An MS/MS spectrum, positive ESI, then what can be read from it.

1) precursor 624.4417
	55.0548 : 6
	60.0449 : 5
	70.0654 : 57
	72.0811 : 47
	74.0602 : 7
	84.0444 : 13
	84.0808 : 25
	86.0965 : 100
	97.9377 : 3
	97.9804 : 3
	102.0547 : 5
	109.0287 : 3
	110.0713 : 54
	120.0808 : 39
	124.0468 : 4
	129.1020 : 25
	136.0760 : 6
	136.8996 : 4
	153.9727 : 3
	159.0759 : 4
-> By mass alone: 136.0760 C8H10NO+, 129.1020 C6H13N2O+, 120.0808 C8H10N+, 110.0713 C5H8N3+, 102.0547 C4H8NO2+, 86.0965 C5H12N+, 84.0808 C5H10N+, 84.0444 C4H6NO+, 74.0602 C3H8NO+, 72.0811 C4H10N+, 70.0654 C4H8N+, 55.0548 C4H7+. Retention time: 4.4 min.
